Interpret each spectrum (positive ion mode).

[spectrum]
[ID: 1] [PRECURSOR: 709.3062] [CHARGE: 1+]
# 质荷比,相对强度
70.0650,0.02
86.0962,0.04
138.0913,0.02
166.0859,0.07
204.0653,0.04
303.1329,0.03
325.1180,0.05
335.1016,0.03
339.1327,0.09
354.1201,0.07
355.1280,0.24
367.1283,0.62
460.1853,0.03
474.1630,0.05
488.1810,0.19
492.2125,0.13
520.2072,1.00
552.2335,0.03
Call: Tentative formulas, best first: C36H45N4O11+ (score 0.09, explains 100%). By mass alone: 166.0859 C9H12NO2+. tR 357 s.

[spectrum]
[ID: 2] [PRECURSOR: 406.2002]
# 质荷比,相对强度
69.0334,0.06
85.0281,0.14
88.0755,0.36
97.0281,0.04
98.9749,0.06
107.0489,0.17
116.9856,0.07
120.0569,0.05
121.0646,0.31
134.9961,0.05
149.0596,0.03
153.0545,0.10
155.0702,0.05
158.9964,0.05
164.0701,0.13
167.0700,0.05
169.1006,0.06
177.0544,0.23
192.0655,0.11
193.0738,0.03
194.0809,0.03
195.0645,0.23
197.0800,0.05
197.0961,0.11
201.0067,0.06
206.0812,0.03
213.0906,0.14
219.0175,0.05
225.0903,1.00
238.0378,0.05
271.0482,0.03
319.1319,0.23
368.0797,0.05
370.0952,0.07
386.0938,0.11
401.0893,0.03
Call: C25H28NO4+; most likely C25H27NO4 as [M+H]+. No structure assigned. This scan alone may not settle the call. Estimated probability 0.90. tR 372 s.
Peak formulas, by exact mass: 69.0334 C4H5O+; 85.0281 C4H5O2+; 88.0755 C4H10NO+; 97.0281 C5H5O2+; 107.0489 C7H7O+; 121.0646 C8H9O+; 153.0545 C8H9O3+; 155.0702 C8H11O3+; 164.0701 C9H10NO2+; 167.0700 C9H11O3+; 169.1006 C13H13+; 177.0544 C10H9O3+; 192.0655 C10H10NO3+; 195.0645 C10H11O4+; 197.0800 C10H13O4+; 197.0961 C14H13O+; 213.0906 C14H13O2+ (C11H15NO2 lost); 225.0903 C15H13O2+ (C10H15NO2 lost); 319.1319 C21H19O3+ (C4H9NO lost)

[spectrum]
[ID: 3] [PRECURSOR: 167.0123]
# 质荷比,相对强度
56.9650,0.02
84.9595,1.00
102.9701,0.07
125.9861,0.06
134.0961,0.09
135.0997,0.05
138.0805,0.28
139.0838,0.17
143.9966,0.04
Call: Reads as inorganic or metal-containing ion. This scan alone may not settle the call. Estimated probability 0.78. tR 407 s.

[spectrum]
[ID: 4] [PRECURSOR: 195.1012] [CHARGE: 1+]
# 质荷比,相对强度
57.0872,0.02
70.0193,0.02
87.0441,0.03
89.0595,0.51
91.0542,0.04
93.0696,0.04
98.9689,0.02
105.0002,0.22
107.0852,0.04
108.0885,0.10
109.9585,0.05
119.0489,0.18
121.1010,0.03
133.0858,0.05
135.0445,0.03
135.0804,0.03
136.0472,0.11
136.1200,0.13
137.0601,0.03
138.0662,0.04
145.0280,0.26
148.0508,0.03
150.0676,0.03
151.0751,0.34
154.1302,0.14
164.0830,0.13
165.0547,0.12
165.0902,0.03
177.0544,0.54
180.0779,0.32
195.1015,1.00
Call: Tentative composition C11H15O3+. Estimated probability 0.80. tR 277 s.
Peak formulas, by exact mass: 87.0441 C4H7O2+ (C7H8O lost); 91.0542 C7H7+ (C4H8O3 lost); 93.0696 C7H9+ (C4H6O3 lost); 107.0852 C8H11+ (C3H4O3 lost); 119.0489 C8H7O+ (C3H8O2 lost); 121.1010 C9H13+ (C2H2O3 lost); 135.0445 C8H7O2+ (C3H8O lost); 135.0804 C9H11O+ (C2H4O2 lost); 137.0601 C8H9O2+ (C3H6O lost); 151.0751 C9H11O2+ (C2H4O lost); 164.0830 C10H12O2+•; 165.0547 C9H9O3+ (C2H6 lost); 165.0902 C10H13O2+ (CH2O lost); 180.0779 C10H12O3+•; 195.1015 precursor

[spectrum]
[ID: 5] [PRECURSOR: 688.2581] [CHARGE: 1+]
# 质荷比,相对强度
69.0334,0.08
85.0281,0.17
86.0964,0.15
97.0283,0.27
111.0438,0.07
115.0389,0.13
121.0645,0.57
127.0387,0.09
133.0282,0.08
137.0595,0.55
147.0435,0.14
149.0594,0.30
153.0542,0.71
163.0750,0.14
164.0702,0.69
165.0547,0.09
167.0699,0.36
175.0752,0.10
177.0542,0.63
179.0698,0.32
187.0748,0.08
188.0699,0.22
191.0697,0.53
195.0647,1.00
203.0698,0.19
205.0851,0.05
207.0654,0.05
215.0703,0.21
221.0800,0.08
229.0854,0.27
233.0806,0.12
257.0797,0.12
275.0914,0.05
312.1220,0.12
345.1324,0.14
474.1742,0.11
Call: Tentative composition C34H42NO14+. Estimated probability 0.53. tR 344 s.
Peak formulas, by exact mass: 69.0334 C4H5O+; 85.0281 C4H5O2+; 86.0964 C5H12N+; 97.0283 C5H5O2+; 111.0438 C6H7O2+; 115.0389 C5H7O3+; 121.0645 C8H9O+; 127.0387 C6H7O3+; 133.0282 C8H5O2+; 137.0595 C8H9O2+; 147.0435 C9H7O2+; 149.0594 C9H9O2+; 153.0542 C8H9O3+; 163.0750 C10H11O2+; 164.0702 C9H10NO2+; 165.0547 C9H9O3+; 167.0699 C9H11O3+; 175.0752 C11H11O2+; 177.0542 C10H9O3+; 179.0698 C10H11O3+; 187.0748 C12H11O2+; 188.0699 C11H10NO2+; 191.0697 C11H11O3+; 195.0647 C10H11O4+; 203.0698 C12H11O3+; 205.0851 C12H13O3+; 207.0654 C11H11O4+; 215.0703 C13H11O3+; 221.0800 C12H13O4+; 229.0854 C14H13O3+; 233.0806 C13H13O4+; 257.0797 C15H13O4+; 275.0914 C15H15O5+; 312.1220 C18H18NO4+; 345.1324 C19H21O6+; 474.1742 C24H28NO9+

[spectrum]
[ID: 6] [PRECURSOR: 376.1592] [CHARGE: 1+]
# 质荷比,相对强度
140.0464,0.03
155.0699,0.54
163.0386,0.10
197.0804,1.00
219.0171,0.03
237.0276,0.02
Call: [M+NH4]+ of C16H22O9; a weak lead is COc1cc(C(C)=O)cc(OC)c1OC1OC(CO)C(O)C(O)C1O or something close to it. Class: Organooxygen compounds. Estimated probability 0.51. tR 240 s.
Ranked candidates for C16H22O9 [M+NH4]+: COc1cc(C(C)=O)cc(OC)c1OC1OC(CO)C(O)C(O)C1O 38%; not listed 62%
Peak formulas, by exact mass: 155.0699 C8H11O3+; 163.0386 C9H7O3+; 197.0804 C10H13O4+ (C6H13NO5 lost)

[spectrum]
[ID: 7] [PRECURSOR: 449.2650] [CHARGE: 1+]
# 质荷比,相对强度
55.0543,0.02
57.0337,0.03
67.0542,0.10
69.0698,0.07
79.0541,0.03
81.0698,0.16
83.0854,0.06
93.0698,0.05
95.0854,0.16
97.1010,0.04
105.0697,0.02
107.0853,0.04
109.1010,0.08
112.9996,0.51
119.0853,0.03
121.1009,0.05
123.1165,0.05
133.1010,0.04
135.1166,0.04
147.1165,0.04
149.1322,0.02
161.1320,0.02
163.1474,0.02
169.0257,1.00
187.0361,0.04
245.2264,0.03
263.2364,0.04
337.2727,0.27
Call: [M+H]+ of C22H41O7P; a weak lead is CCCCCC=CCC=CCCCCCCCC(=O)OCC(O)COP(=O)(O)OC or something close to it. Estimated probability 0.52. tR 624 s.
Ranked candidates for C22H41O7P [M+H]+: CCCCCC=CCC=CCCCCCCCC(=O)OCC(O)COP(=O)(O)OC 52%; CCCCCC=CCC=CCCCCCCCC(=O)OC(CO)COP(=O)(O)OC (in silico) 4%; not listed 44%
Peak formulas, by exact mass: 67.0542 C5H7+; 69.0698 C5H9+; 81.0698 C6H9+; 83.0854 C6H11+; 93.0698 C7H9+; 95.0854 C7H11+; 97.1010 C7H13+; 107.0853 C8H11+; 109.1010 C8H13+; 112.9996 CH6O4P+; 121.1009 C9H13+; 123.1165 C9H15+; 169.0257 C4H10O5P+; 187.0361 C4H12O6P+; 337.2727 C21H37O3+ (CH5O4P lost)

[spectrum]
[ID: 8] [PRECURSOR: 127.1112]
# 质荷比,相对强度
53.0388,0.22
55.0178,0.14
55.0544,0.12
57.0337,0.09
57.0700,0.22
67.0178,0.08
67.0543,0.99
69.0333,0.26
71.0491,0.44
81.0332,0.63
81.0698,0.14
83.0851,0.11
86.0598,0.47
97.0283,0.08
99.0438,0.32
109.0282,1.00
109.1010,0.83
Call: The ion is C8H15O+. Estimated probability 1.00. tR 623 s.
Peak formulas, by exact mass: 53.0388 C4H5+ (C4H10O lost); 55.0178 C3H3O+ (C5H12 lost); 55.0544 C4H7+ (C4H8O lost); 57.0337 C3H5O+ (C5H10 lost); 57.0700 C4H9+ (C4H6O lost); 67.0543 C5H7+ (C3H8O lost); 69.0333 C4H5O+ (C4H10 lost); 71.0491 C4H7O+ (C4H8 lost); 81.0698 C6H9+ (C2H6O lost); 83.0851 C6H11+ (C2H4O lost); 109.1010 C8H13+ (H2O lost)

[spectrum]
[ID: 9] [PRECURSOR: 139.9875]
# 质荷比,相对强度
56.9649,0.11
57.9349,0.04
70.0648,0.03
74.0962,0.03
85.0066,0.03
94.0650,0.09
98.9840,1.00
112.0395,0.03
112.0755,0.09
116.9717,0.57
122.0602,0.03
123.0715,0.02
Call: Reads as inorganic or metal-containing ion. Estimated probability 0.80. tR 605 s.

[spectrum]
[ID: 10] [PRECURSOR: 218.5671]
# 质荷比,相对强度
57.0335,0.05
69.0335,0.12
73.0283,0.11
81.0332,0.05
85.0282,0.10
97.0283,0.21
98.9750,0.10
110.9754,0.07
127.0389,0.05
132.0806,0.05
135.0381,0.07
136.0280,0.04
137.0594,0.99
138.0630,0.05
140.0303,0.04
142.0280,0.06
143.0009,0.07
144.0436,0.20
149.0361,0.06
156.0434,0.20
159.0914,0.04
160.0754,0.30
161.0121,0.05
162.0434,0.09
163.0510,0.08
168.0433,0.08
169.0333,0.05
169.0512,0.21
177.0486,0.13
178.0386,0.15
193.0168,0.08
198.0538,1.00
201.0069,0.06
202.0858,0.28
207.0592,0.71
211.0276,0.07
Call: No annotation. tR 260 s.

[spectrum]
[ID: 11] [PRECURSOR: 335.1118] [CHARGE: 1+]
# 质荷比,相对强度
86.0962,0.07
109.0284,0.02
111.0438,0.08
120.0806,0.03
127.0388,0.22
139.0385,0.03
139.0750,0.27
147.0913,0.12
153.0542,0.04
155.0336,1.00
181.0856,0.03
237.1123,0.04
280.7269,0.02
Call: C17H19O7+; most likely C17H18O7 as [M+H]+. No structure assigned. Estimated probability 0.83. tR 298 s.
Peak formulas, by exact mass: 111.0438 C6H7O2+; 127.0388 C6H7O3+; 139.0750 C8H11O2+ (C9H8O5 lost); 155.0336 C7H7O4+ (C10H12O3 lost)

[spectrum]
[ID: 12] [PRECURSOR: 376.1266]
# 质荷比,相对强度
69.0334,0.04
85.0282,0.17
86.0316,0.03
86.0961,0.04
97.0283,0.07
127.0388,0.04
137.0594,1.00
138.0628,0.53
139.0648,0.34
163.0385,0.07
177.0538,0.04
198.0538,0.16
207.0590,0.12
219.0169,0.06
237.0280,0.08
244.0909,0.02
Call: By mass alone: 137.0594 C8H9O2+, 97.0283 C5H5O2+, 85.0282 C4H5O2+. tR 261 s.

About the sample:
Organism: Nicotiana benthamiana
Acquired on: Q Exactive
Preparation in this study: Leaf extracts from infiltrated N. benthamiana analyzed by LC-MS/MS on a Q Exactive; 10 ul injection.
Treatment: no labeled substrate
Material: leaf
Genotype: expressing PmSPS1 and PmSPS2
Title: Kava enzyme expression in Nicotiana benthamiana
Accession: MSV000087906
